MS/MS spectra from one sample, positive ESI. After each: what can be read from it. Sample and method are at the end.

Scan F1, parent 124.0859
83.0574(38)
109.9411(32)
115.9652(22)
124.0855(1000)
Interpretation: Ion formula C6H10N3+; adduct and structure open. This scan alone may not settle the call. It comes off at 8.1 min.

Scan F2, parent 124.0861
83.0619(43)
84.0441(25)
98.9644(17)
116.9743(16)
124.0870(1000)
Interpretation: Ion formula C6H10N3+; adduct and structure open. This scan alone may not settle the call. It comes off at 8.3 min.

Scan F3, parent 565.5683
153.0546(23)
227.1209(21)
276.7285(53)
281.2949(265) C18H37N2+
282.2788(923) C18H36NO+
283.2772(87)
299.3034(371) C18H39N2O+
300.3002(25)
306.2124(30)
309.3269(202) C20H41N2+
310.3093(1000) C20H40NO+
311.3132(218)
327.3352(304) C20H43N2O+
328.3400(112)
526.9774(22)
548.5618(45)
563.3654(37)
565.5681(420) C36H73N2O2+ precursor
Interpretation: [M+H]+ of C36H72N2O2; probably N-[2-(hexadecanoylamino)ethyl]octadecanamide, CCCCCCCCCCCCCCCCCC(=O)NCCNC(=O)CCCCCCCCCCCCCCC or a near isomer. It comes off at 9.5 min.
Structure candidates for C36H72N2O2 [M+H]+, most likely first: N-[2-(hexadecanoylamino)ethyl]octadecanamide, CCCCCCCCCCCCCCCCCC(=O)NCCNC(=O)CCCCCCCCCCCCCCC (0.72); something else (0.28)

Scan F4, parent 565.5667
281.2942(133) C18H37N2+
282.2780(990) C18H36NO+
283.2818(174)
284.2896(24)
299.3072(292) C18H39N2O+
300.3078(47)
309.3249(212) C20H41N2+
310.3091(1000) C20H40NO+
311.3147(157)
312.3123(27)
327.3366(293) C20H43N2O+
328.3400(55)
548.5643(20)
565.5679(525) C36H73N2O2+ precursor
Interpretation: [M+H]+ of C36H72N2O2; probably N-[2-(hexadecanoylamino)ethyl]octadecanamide, CCCCCCCCCCCCCCCCCC(=O)NCCNC(=O)CCCCCCCCCCCCCCC or a near isomer. Class: Fatty Acyls. It comes off at 9.5 min.
Structure candidates for C36H72N2O2 [M+H]+, most likely first: N-[2-(hexadecanoylamino)ethyl]octadecanamide, CCCCCCCCCCCCCCCCCC(=O)NCCNC(=O)CCCCCCCCCCCCCCC (0.73); something else (0.27)

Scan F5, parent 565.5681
281.2937(183) C18H37N2+
282.2790(1000) C18H36NO+
283.2828(177)
284.2828(20)
299.3059(326) C18H39N2O+
300.3065(48)
309.3264(206) C20H41N2+
310.3109(918) C20H40NO+
311.3144(226)
312.3176(20)
327.3364(301) C20H43N2O+
328.3419(55)
565.5679(577) C36H73N2O2+ precursor
Interpretation: [M+H]+ of C36H72N2O2; probably N-[2-(hexadecanoylamino)ethyl]octadecanamide, CCCCCCCCCCCCCCCCCC(=O)NCCNC(=O)CCCCCCCCCCCCCCC or a near isomer. Class: Fatty Acyls. It comes off at 9.6 min.
Structure candidates for C36H72N2O2 [M+H]+, most likely first: N-[2-(hexadecanoylamino)ethyl]octadecanamide, CCCCCCCCCCCCCCCCCC(=O)NCCNC(=O)CCCCCCCCCCCCCCC (0.73); something else (0.27)

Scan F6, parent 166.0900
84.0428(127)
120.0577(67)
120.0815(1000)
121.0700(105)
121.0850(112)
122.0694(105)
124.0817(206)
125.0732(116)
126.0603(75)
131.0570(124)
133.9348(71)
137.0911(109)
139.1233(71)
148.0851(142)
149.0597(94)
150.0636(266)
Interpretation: No confident match or formula. It comes off at 9.6 min.

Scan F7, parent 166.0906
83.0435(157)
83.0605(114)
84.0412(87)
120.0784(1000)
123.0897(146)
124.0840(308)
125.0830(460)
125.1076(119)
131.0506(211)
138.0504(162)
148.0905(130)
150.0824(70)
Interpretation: No annotation. It comes off at 9.7 min.

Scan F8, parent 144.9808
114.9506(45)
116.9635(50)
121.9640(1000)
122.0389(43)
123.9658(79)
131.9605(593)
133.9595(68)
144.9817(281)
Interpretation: Ion formula probably C2H7ClO3P+. This scan alone may not settle the call. Some main peaks are unassigned, so the spectrum may be mixed. It comes off at 9.7 min.

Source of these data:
Study organism: Homo sapiens
MS platform: maXis
Preparation in this study: Culture supernatant cleaned by Oasis HLB SPE (wash 5% methanol, elute 100% methanol); reverse phase C18 LC-MS, positive ESI, maXis Impact HD.
Strain: Clostridium clostridioforme 2 1 49FAA
Medium: brain heart infusion broth
Method: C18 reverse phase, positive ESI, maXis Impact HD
Material: culture supernatant
Extract: SPE, 100% methanol elution
Setting: anaerobic
Data set: HMP cultures full set
Accession: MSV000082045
